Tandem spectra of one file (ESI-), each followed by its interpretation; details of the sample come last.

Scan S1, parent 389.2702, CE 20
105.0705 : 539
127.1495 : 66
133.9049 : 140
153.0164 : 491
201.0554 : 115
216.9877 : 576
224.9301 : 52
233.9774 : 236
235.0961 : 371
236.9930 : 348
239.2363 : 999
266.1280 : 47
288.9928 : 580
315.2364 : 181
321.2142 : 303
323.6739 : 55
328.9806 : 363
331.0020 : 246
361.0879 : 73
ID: Best ion formula, uncertain: C24H37O4-. Much of the strong signal is not assigned to this ion. The spectrum may be mixed. Eluted at 487 s.

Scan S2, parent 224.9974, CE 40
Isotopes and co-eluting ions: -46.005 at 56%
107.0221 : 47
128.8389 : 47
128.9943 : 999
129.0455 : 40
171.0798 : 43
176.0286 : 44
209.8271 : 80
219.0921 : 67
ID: Ranked ion formulas (unconfirmed): C8H5N2O4S- 0.16. Eluted at 540 s.

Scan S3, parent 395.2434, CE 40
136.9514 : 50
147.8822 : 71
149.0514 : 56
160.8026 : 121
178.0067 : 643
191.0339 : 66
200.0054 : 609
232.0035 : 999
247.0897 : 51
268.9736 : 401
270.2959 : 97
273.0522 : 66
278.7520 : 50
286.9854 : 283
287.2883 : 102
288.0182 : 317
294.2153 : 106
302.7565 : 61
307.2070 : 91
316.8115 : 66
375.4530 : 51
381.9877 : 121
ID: Best ion formula, uncertain: C22H35O6-. Much of the strong signal is not assigned to this ion. The spectrum may be mixed. Eluted at 531 s.

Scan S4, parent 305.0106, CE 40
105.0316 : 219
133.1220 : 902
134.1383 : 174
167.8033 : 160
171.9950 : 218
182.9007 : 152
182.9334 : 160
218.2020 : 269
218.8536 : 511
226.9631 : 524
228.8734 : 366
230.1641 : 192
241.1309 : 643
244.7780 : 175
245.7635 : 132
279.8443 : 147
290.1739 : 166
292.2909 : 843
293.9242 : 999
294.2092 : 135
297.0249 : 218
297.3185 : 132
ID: Neutral losses: C6H6 to 226.9631. Eluted at 513 s.

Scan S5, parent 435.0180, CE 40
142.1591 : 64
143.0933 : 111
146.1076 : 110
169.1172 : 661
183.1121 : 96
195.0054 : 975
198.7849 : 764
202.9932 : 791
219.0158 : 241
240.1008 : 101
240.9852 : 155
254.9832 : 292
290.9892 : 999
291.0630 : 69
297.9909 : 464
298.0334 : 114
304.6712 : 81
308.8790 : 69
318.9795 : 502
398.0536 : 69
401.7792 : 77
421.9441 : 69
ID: Unknown. Eluted at 526 s.

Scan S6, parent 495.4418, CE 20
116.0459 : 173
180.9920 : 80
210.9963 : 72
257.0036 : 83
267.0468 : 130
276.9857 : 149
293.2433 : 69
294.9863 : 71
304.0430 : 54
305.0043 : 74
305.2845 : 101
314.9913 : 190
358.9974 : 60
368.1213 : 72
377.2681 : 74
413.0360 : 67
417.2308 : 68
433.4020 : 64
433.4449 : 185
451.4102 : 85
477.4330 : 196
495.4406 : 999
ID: Best ion formula, uncertain: C31H59O4-. This scan alone may not settle the call. The spectrum may be mixed. Eluted at 573 s.

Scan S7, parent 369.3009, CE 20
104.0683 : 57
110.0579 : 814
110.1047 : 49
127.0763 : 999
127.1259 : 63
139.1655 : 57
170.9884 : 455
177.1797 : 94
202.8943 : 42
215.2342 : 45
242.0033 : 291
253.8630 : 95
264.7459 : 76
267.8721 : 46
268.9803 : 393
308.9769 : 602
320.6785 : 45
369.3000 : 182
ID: Best ion formula, uncertain: C22H41O4-. The spectrum may be mixed. Eluted at 557 s.

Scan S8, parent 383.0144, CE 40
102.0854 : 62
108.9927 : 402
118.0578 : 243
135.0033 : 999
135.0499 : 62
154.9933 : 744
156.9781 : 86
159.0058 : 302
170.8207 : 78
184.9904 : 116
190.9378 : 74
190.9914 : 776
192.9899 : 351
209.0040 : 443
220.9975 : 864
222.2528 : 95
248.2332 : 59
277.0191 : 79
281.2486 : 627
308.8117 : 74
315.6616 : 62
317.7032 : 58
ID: Ranked ion formulas (unconfirmed): C11H16N2O7PS2- 0.11. Eluted at 496 s.

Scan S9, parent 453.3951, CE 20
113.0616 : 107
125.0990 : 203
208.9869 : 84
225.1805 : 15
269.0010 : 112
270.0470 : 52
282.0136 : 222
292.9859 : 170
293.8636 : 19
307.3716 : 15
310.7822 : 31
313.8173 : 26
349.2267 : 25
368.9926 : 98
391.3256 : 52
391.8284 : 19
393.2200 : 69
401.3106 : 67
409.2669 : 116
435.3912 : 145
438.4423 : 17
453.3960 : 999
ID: Best ion formula, uncertain: C28H53O4-. The spectrum may be mixed. Eluted at 479 s.

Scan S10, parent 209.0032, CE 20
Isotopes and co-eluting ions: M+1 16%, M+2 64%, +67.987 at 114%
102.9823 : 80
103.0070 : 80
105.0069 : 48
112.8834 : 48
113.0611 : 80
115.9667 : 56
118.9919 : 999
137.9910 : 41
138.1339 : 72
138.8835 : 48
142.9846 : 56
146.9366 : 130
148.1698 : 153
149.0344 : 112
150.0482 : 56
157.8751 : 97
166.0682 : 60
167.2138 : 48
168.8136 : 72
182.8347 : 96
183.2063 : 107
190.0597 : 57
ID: Ranked ion formulas (unconfirmed): C8H5N2O3S- 0.10. Eluted at 467 s.

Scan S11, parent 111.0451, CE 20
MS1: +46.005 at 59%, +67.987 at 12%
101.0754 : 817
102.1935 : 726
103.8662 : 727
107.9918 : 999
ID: Best ion formula, uncertain: C6H7O2-. Much of the strong signal is not assigned to this ion. Eluted at 577 s.

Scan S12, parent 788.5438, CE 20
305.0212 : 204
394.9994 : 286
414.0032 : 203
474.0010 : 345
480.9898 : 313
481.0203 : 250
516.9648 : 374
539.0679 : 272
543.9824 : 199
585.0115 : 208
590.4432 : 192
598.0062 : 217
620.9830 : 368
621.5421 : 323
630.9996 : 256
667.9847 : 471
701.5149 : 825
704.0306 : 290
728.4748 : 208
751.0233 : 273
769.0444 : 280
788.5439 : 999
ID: Best ion formula, uncertain: C42H79NO10P-. The spectrum may be mixed. Eluted at 503 s.

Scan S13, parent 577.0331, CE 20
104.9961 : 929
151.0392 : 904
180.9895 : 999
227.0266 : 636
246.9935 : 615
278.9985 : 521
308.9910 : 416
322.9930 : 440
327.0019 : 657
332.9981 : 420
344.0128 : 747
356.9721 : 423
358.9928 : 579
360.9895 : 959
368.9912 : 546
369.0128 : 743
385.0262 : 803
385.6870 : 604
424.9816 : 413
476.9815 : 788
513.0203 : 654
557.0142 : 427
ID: Not annotated. The spectrum may be mixed. Eluted at 532 s.

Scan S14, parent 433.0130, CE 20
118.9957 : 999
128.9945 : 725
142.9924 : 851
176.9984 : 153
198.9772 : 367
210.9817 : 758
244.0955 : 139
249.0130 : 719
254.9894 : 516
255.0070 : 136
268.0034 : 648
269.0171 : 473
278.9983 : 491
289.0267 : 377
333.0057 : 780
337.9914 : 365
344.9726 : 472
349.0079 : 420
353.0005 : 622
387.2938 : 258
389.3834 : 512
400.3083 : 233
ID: Best ion formula, uncertain: C18H13ClF3O5S-. Estimated probability 0.59. Eluted at 463 s.
Structure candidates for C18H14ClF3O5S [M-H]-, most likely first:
CS(=O)(=O)c1ccc(-c2cc(Cl)cc3c2OC(C(F)(F)F)C(C(=O)O)C3)cc1 (11%)
CS(=O)(=O)c1ccccc1-c1cc(Cl)cc2c1OC(C(F)(F)F)C(C(=O)O)C2 (7%)
not listed (82%)
Peak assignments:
m/z 353.0005 C17H9ClF3OS- (loss of CH4O4)
m/z 210.9817 C6H5ClFO5-
m/z 198.9772 C6H3ClF3O2-

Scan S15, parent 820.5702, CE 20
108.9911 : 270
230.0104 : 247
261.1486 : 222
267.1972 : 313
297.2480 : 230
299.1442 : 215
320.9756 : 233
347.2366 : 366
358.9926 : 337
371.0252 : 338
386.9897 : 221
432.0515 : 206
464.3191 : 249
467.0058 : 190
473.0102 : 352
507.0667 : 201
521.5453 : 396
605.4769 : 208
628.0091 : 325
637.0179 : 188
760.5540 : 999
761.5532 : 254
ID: Best ion formula, uncertain: C43H83NO11P-. The spectrum may be mixed. Eluted at 570 s.

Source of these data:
MS platform: Agilent 6560 Ion Mobility
Run type: pooled QC
Method: negative mode, DDA, reversed phase lipidomics
Run details: material: Kidney; chromatography: Reversed phase; Thermo Hypersil GOLD aQ (100 x 2.1mm,1.9um)
Title: Hypertonic stress promotes intracellular lipid accumulation via glutamine anaplerosis
